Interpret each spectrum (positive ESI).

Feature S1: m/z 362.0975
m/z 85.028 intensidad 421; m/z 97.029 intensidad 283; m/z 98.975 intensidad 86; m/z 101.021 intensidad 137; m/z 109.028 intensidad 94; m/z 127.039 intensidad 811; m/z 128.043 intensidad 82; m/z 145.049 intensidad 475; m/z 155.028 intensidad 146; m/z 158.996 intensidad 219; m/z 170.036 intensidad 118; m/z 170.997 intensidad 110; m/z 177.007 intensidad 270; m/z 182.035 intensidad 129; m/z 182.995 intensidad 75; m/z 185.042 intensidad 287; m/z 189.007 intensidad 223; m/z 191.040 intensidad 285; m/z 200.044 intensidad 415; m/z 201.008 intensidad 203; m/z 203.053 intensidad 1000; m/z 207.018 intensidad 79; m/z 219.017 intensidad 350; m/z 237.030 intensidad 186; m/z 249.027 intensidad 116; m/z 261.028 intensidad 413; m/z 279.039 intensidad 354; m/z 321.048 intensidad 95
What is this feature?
Neutral losses: C6H10O5 to 200.044. Fragments with one fitting formula: 127.039 C6H7O3+, 109.028 C6H5O2+, 85.028 C4H5O2+. It comes off at 0.3 min.

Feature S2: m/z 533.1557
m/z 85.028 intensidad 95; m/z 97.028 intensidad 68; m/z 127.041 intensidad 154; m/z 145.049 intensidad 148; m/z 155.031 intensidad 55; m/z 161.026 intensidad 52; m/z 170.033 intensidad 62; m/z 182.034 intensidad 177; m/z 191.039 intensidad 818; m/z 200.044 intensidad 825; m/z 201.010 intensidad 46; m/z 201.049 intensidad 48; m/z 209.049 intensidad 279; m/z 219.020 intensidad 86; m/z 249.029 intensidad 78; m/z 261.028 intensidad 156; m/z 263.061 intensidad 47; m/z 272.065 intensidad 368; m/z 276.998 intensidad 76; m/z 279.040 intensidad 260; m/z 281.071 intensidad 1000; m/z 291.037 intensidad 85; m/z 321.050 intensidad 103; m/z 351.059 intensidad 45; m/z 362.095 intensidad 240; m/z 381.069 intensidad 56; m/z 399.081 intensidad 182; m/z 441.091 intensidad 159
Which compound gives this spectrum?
Neutral losses: C12H20O10 to 209.049. Fragments with one fitting formula: 97.028 C5H5O2+. It comes off at 0.3 min.

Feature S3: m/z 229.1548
m/z 70.066 intensidad 139; m/z 96.078 intensidad 86; m/z 114.055 intensidad 80 "C5H8NO2+ (loss of C6H13NO)"; m/z 142.086 intensidad 1000 "C7H12NO2+ (loss of C4H9NO)"; m/z 143.090 intensidad 76; m/z 155.974 intensidad 50; m/z 229.155 intensidad 773 "precursor"
Identity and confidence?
[M]+ of C11H21N2O3; best candidate, uncertain: Tmap, CC(C(=O)N1CCCC1C(=O)[O-])[N+](C)(C)C. It comes off at 0.4 min.
Structure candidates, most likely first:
Tmap, CC(C(=O)N1CCCC1C(=O)[O-])[N+](C)(C)C as [M]+: 67%
C[N+](C)(C)CCC(=O)N1CCCC1C(=O)O as [M]+ (in silico): 3%
other: 30%

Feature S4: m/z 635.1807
m/z 145.047 intensidad 10; m/z 167.032 intensidad 167 "C6H8NaO4+"; m/z 185.042 intensidad 24; m/z 329.085 intensidad 1000 "C12H18NaO9+"; m/z 330.087 intensidad 128; m/z 331.089 intensidad 24
What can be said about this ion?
Ion formula probably C24H36NaO18+. It comes off at 0.4 min.

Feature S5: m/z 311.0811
m/z 92.049 intensidad 206 "C6H6N+ from *c1ccc(N)cc1"; m/z 93.054 intensidad 20; m/z 108.044 intensidad 360 "C6H6NO+"; m/z 109.048 intensidad 23; m/z 110.060 intensidad 32; m/z 120.055 intensidad 13; m/z 124.050 intensidad 10; m/z 125.058 intensidad 26; m/z 126.065 intensidad 14; m/z 127.050 intensidad 38; m/z 141.053 intensidad 36; m/z 154.061 intensidad 100 "C6H8N3O2+ from *Nc1cc(OC)nc(OC)n1"; m/z 155.069 intensidad 81; m/z 156.012 intensidad 440 "C6H6NO2S+ from *S(=O)(=O)c1ccc(N)cc1"; m/z 156.077 intensidad 1000 "C6H10N3O2+ from *Nc1cc(OC)nc(OC)n1"; m/z 157.014 intensidad 28; m/z 157.079 intensidad 69; m/z 158.008 intensidad 16; m/z 173.059 intensidad 76; m/z 218.023 intensidad 87 "C6H8N3O4S+ from *S(=O)(=O)Nc1cc(OC)nc(OC)n1"; m/z 230.080 intensidad 43; m/z 236.034 intensidad 13; m/z 245.104 intensidad 120 "C12H13N4O2+ (loss of H2O2S)"; m/z 246.105 intensidad 14; m/z 311.081 intensidad 205 "precursor"
Annotation?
[M+H]+ of C12H14N4O4S, probably Sulfadimethoxine, COc1cc(NS(=O)(=O)c2ccc(N)cc2)nc(OC)n1. Class: Benzene and substituted derivatives. It comes off at 4.2 min.
Structure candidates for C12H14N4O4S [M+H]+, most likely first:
Sulfadimethoxine, COc1cc(NS(=O)(=O)c2ccc(N)cc2)nc(OC)n1: 79%
sulphamoprine, COc1cc(OC)nc(NS(=O)(=O)c2ccc(N)cc2)n1: 9%
Sulfadoxine, COc1ncnc(NS(=O)(=O)c2ccc(N)cc2)c1OC: 5%
other: 7%

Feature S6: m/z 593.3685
m/z 85.027 intensidad 18; m/z 107.085 intensidad 16; m/z 113.060 intensidad 25; m/z 121.101 intensidad 25; m/z 127.038 intensidad 22; m/z 145.050 intensidad 22; m/z 145.101 intensidad 19; m/z 147.117 intensidad 37; m/z 157.101 intensidad 44 "C12H13+"; m/z 159.118 intensidad 35; m/z 171.117 intensidad 14; m/z 175.111 intensidad 28; m/z 253.195 intensidad 302 "C19H25+"; m/z 254.199 intensidad 74; m/z 271.206 intensidad 1000 "C19H27O+"; m/z 272.209 intensidad 219; m/z 273.212 intensidad 22; m/z 283.243 intensidad 21; m/z 355.264 intensidad 145 "C24H35O2+"; m/z 356.267 intensidad 40; m/z 395.294 intensidad 42 "C27H39O2+ (loss of C6H14O7)"; m/z 397.309 intensidad 14; m/z 413.306 intensidad 427 "C27H41O3+ (loss of C6H12O6)"; m/z 414.309 intensidad 140; m/z 415.312 intensidad 24; m/z 431.316 intensidad 329 "C27H43O4+ (loss of C6H10O5)"; m/z 432.319 intensidad 100; m/z 433.325 intensidad 14
Best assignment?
[M+H]+ of C33H52O9; a weak lead is CC1C2C(CC3C4CC=C5CC(O)CCC5(C)C4CCC32C)OC12CCC(C)(COC1OC(CO)C(O)C(O)C1O)O2 or something close to it. Class: Steroids and steroid derivatives. It comes off at 4.6 min.

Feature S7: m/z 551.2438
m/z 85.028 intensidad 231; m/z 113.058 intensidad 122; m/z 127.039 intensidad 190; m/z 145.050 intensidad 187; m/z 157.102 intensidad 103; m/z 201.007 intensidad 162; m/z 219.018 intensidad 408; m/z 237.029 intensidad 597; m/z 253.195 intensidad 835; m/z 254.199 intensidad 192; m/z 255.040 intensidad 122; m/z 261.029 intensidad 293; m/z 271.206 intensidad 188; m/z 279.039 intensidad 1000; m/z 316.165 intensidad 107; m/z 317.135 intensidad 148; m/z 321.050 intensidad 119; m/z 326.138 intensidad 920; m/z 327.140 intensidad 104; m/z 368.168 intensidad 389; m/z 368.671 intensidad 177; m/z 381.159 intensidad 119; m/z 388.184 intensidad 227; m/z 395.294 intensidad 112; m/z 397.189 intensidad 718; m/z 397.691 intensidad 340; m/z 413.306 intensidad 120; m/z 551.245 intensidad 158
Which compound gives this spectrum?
Fragments with one fitting formula: 127.039 C6H7O3+, 85.028 C4H5O2+. It comes off at 4.6 min.

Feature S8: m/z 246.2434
m/z 70.063 intensidad 58; m/z 88.075 intensidad 67 "C4H10NO+ (loss of C10H22O)"; m/z 93.070 intensidad 69 "C7H9+ (loss of C7H23NO2)"; m/z 102.090 intensidad 84; m/z 106.087 intensidad 86 "C4H12NO2+ (loss of C10H20)"; m/z 180.180 intensidad 71; m/z 202.213 intensidad 62; m/z 228.232 intensidad 209 "C14H30NO+ (loss of H2O)"; m/z 229.237 intensidad 52; m/z 246.243 intensidad 1000 "precursor"
What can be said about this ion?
Ion formula C14H32NO2+; adduct and structure open. A better scan would help confirm this. It comes off at 4.8 min.
Structure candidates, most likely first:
Myristic acid, CCCCCCCCCCCCCC(=O)O as [M+NH4]+: 30%
2-[decyl(2-hydroxyethyl)amino]ethanol, CCCCCCCCCCN(CCO)CCO as [M+H]+: 5%
other: 65%

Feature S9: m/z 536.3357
m/z 86.097 intensidad 44 "C5H12N+"; m/z 104.107 intensidad 239 "C5H14NO+"; m/z 125.000 intensidad 57 "C2H6O4P+"; m/z 166.062 intensidad 11; m/z 184.073 intensidad 1000 "C5H15NO4P+"; m/z 185.078 intensidad 57; m/z 199.037 intensidad 11; m/z 258.113 intensidad 25; m/z 335.256 intensidad 13; m/z 518.324 intensidad 46 "C26H49NO7P+ (loss of H2O)"; m/z 519.332 intensidad 17; m/z 536.334 intensidad 366 "precursor"
Annotation?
Tentatively the lipid LPC 18:2;O (C26H50NO8P, [M+H]+). It comes off at 5.3 min.

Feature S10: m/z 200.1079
m/z 74.931 intensidad 44; m/z 106.065 intensidad 98 "C7H8N+ (loss of C6H6O)"; m/z 107.071 intensidad 139; m/z 108.045 intensidad 249 "C6H6NO+ (loss of C7H8)"; m/z 109.052 intensidad 1000 "C6H7NO+•"; m/z 110.056 intensidad 75; m/z 165.071 intensidad 72; m/z 185.083 intensidad 62; m/z 200.106 intensidad 251 "precursor"
Which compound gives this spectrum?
C13H14NO+; most likely C13H13NO as [M+H]+. No structure assigned. Class: Benzene and substituted derivatives. A better scan would help confirm this. It comes off at 5.4 min.

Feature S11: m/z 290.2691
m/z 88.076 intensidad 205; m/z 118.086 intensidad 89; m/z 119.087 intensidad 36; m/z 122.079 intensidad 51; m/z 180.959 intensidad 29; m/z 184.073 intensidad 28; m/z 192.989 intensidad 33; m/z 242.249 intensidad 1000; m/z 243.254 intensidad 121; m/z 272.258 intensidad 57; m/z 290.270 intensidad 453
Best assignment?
Ion formula probably C16H36NO3+. This ion alone may not settle the call. It comes off at 5.6 min.

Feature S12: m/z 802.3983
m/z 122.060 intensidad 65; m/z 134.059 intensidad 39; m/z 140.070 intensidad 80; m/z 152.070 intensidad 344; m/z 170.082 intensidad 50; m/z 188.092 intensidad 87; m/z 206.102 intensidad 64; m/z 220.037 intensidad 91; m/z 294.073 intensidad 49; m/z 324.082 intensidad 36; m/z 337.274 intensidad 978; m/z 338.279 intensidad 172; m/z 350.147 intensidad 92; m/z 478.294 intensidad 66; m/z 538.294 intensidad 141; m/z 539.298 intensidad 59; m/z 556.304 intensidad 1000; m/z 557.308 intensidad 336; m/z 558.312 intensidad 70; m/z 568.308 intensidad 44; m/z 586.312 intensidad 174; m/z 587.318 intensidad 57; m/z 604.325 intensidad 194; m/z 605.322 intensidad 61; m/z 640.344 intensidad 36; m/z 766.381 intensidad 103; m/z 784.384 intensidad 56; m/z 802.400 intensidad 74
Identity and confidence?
Fragments with one fitting formula: 152.070 C8H10NO2+, 140.070 C7H10NO2+, 122.060 C7H8NO+. It comes off at 6.2 min.

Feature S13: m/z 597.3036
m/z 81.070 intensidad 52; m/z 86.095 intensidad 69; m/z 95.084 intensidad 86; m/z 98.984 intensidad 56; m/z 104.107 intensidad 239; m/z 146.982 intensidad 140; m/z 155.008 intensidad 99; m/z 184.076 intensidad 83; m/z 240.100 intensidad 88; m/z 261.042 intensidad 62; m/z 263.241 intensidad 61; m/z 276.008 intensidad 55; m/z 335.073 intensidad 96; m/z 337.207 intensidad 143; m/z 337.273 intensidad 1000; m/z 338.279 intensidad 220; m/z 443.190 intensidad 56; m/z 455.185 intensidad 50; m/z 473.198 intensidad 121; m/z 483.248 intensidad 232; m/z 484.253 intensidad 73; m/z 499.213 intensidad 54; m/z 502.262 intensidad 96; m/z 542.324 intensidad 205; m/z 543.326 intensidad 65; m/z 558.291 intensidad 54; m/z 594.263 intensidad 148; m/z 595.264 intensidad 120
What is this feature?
C27H50O12P+; most likely C27H49O12P as [M+H]+. No structure assigned. It comes off at 6.4 min.

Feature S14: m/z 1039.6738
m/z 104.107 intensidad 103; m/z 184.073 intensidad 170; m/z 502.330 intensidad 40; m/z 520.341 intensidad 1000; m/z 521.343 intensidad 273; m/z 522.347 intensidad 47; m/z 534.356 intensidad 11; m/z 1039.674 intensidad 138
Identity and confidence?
Ion formula probably C52H101N2O14P2+. Some main peaks are unassigned, so the spectrum may be mixed. It comes off at 6.5 min.

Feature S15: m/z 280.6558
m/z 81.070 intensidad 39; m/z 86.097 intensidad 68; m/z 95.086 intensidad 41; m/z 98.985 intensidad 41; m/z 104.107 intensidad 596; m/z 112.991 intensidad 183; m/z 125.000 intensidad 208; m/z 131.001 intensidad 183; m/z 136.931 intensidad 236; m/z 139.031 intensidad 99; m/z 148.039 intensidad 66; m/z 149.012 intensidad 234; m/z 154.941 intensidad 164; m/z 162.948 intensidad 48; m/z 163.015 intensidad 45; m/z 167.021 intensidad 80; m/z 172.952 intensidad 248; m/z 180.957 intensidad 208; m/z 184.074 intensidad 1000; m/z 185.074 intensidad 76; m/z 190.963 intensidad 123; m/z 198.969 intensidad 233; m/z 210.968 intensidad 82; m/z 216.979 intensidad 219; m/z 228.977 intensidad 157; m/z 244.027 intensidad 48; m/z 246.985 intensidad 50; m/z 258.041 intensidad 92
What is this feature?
Likely inorganic or metal-containing ion. A better scan would help confirm this. It comes off at 6.9 min.

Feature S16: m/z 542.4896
m/z 86.098 intensidad 19; m/z 182.154 intensidad 27 "C11H20NO+"; m/z 184.073 intensidad 20; m/z 200.164 intensidad 546 "C11H22NO2+"; m/z 201.167 intensidad 82; m/z 326.304 intensidad 72 "C20H40NO2+"; m/z 396.216 intensidad 17; m/z 410.375 intensidad 23; m/z 540.793 intensidad 56; m/z 542.489 intensidad 1000 "precursor"
What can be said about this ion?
Ion formula probably C31H64N3O4+. It comes off at 7.1 min.

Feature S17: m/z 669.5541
m/z 184.073 intensidad 147 "C10H11NNaO+"; m/z 185.078 intensidad 16; m/z 346.272 intensidad 1000 "C20H37NNaO2+"; m/z 347.276 intensidad 175; m/z 348.277 intensidad 12
Best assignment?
Ion formula probably C40H74N2NaO4+. It comes off at 7.4 min.

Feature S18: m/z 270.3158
m/z 71.088 intensidad 65; m/z 85.102 intensidad 171 "C6H13+ (loss of C12H27N)"; m/z 270.316 intensidad 1000 "precursor"
Which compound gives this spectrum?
Ion formula C18H40N+; adduct and structure open. Class: Organonitrogen compounds. It comes off at 7.5 min.

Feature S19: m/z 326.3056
m/z 62.062 intensidad 129; m/z 69.069 intensidad 149 "C5H9+"; m/z 81.069 intensidad 155 "C6H9+"; m/z 83.085 intensidad 153 "C6H11+"; m/z 93.070 intensidad 189 "C7H9+"; m/z 95.085 intensidad 294 "C7H11+"; m/z 97.065 intensidad 94 "C6H9O+"; m/z 97.100 intensidad 189 "C7H13+"; m/z 98.060 intensidad 86 "C5H8NO+"; m/z 107.086 intensidad 140 "C8H11+"; m/z 109.101 intensidad 130 "C8H13+"; m/z 111.077 intensidad 57; m/z 111.112 intensidad 58; m/z 121.101 intensidad 350 "C9H13+"; m/z 123.117 intensidad 99 "C9H15+"; m/z 135.117 intensidad 282 "C10H15+ (loss of C10H25NO2)"; m/z 139.113 intensidad 62; m/z 149.133 intensidad 134 "C11H17+ (loss of C9H23NO2)"; m/z 247.242 intensidad 111 "C18H31+ (loss of C2H9NO2)"; m/z 265.251 intensidad 70 "C18H33O+ (loss of C2H7NO)"; m/z 308.296 intensidad 1000; m/z 309.281 intensidad 458; m/z 310.288 intensidad 106; m/z 326.305 intensidad 127 "precursor"
Identity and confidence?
Ion formula C20H40NO2+; adduct and structure open. Class: Organonitrogen compounds. It comes off at 7.9 min.

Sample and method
Source given for the study: food metagenome
Acquired on: maXis
Preparation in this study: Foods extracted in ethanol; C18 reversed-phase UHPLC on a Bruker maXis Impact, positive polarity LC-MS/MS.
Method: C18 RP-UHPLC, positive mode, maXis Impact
Extract: ethanol
Dose: 10x dilution
Material: food
Data set: FOOD Project - Plate 1
Accession: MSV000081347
